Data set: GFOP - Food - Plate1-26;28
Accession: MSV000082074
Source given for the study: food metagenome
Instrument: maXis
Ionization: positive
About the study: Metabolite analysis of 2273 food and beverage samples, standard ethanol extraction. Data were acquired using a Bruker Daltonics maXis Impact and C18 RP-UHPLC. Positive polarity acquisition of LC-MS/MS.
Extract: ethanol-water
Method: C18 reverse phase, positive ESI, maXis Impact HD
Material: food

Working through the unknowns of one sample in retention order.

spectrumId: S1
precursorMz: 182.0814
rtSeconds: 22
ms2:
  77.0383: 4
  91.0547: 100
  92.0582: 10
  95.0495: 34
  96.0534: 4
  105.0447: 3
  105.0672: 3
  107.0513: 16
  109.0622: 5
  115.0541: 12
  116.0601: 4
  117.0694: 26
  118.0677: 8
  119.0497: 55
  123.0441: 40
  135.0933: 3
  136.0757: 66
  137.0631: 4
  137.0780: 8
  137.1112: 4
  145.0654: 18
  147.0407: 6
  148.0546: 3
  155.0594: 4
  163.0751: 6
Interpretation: [M+H]+ of C9H11NO3, probably Tyrosine, NC(Cc1ccc(O)cc1)C(=O)O. Likely class: Carboxylic acids and derivatives.
Possible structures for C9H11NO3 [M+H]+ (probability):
  Tyrosine, NC(Cc1ccc(O)cc1)C(=O)O (87%)
  not listed (13%)
Peak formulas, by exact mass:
  136.0757 C8H10NO+ tyrosine immonium
  123.0441 C7H7O2+
  119.0497 C8H7O+
  95.0495 C6H7O+ (piece *c1ccc(O)cc1)
  91.0547 C7H7+ benzyl/tropylium

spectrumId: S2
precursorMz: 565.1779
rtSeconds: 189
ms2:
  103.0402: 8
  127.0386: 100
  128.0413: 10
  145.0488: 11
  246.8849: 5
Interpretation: Ion formula C23H33O16+; adduct and structure open. A better scan would help confirm this.
Peak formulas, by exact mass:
  145.0488 C6H9O4+
  127.0386 C6H7O3+

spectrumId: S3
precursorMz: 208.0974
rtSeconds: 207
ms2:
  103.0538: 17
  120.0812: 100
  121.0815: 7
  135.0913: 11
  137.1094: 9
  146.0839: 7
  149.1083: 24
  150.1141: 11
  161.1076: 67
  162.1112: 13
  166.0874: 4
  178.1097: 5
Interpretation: [M+H]+ of C11H13NO3, probably N-acetylphenylalanine, CC(=O)NC(Cc1ccccc1)C(=O)O. Some main peaks are unassigned, so the spectrum may be mixed.
